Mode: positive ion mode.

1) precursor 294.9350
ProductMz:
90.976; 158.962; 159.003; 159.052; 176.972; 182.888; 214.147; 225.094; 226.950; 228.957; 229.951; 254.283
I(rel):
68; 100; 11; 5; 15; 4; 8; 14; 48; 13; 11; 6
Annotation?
Reads as inorganic or metal-containing ion. Observed at 590 s.

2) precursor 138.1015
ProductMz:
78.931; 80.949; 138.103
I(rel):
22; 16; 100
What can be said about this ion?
Tentative composition C7H12N3+. A better scan would help confirm this. Observed at 592 s.

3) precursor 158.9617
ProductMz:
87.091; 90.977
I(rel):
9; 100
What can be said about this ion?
Reads as inorganic or metal-containing ion. A better scan would help confirm this. Observed at 592 s.

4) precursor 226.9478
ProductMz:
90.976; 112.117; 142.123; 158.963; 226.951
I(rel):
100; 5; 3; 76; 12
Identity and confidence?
Reads as inorganic or metal-containing ion. A better scan would help confirm this. Observed at 595 s.

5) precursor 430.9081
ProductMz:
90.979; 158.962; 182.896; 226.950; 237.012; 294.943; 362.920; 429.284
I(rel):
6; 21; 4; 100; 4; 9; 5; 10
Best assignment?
Reads as inorganic or metal-containing ion. Observed at 596 s.

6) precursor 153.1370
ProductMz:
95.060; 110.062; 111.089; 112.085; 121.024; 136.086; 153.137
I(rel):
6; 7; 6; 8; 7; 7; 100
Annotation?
Ion formula C9H17N2+; adduct and structure open. A better scan would help confirm this. Observed at 597 s.

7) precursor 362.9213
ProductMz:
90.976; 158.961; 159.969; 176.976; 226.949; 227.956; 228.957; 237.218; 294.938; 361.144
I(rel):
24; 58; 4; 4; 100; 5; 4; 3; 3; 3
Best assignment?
Reads as inorganic or metal-containing ion. Observed at 597 s.

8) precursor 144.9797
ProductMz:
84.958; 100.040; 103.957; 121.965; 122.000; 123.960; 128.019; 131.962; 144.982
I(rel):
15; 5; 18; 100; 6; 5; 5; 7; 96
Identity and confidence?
Reads as inorganic or metal-containing ion. Observed at 598 s.

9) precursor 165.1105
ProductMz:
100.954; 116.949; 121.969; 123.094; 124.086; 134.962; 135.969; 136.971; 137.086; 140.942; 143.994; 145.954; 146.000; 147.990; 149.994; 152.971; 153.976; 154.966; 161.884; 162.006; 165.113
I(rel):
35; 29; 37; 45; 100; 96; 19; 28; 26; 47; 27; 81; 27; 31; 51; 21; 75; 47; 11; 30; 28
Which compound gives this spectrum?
Tentative composition C6H14N4Na+. A better scan would help confirm this. Some main peaks are unassigned, so the spectrum may be mixed. Observed at 598 s.

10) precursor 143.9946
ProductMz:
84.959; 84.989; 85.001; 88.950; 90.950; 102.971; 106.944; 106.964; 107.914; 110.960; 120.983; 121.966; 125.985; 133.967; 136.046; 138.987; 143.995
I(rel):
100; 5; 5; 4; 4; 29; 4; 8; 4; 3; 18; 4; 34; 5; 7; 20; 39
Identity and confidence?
Reads as inorganic or metal-containing ion. Observed at 599 s.

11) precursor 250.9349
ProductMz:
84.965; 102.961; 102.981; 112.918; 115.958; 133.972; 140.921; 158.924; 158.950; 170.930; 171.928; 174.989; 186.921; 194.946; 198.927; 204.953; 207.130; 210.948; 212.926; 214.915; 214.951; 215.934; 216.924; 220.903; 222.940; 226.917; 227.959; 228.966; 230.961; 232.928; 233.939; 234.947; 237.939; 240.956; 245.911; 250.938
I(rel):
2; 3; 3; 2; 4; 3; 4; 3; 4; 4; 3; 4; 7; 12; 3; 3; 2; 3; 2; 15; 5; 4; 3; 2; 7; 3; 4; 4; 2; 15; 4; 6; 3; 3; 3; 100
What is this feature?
Reads as inorganic or metal-containing ion. A better scan would help confirm this. Observed at 599 s.

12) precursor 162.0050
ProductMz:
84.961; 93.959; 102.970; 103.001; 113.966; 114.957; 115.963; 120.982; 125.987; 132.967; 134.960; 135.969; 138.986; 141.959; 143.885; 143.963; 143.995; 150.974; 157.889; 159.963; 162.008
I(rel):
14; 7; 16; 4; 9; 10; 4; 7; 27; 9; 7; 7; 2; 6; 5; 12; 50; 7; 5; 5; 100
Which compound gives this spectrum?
Reads as inorganic or metal-containing ion. A better scan would help confirm this. Observed at 600 s.

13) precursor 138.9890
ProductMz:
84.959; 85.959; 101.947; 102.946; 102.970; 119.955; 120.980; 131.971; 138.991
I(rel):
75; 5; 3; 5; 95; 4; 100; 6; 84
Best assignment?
Reads as inorganic or metal-containing ion. Observed at 600 s.

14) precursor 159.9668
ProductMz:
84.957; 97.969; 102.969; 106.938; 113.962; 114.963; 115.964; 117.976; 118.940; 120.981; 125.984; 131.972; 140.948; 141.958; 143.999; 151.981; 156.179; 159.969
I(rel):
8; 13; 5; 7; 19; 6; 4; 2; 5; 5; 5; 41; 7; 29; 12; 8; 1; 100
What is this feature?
Reads as inorganic or metal-containing ion. Observed at 601 s.

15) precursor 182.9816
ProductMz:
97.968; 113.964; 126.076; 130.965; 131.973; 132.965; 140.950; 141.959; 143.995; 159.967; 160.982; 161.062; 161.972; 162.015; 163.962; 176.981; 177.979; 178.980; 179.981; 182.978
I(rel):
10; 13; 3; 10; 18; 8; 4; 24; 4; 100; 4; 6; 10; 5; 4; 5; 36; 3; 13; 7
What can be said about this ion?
Reads as inorganic or metal-containing ion. A better scan would help confirm this. Observed at 601 s.

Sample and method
Species: Homo sapiens
Mass spectrometer: maXis
Study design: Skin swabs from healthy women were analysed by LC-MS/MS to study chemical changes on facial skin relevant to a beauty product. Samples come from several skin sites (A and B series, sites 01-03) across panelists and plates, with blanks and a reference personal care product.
Method: C18 reverse phase, ESI positive, maXis
Extract: ethanol-water 1:1
Material: facial skin swab
Clinical group: healthy
Data set: Shiseido skin samples
Accession: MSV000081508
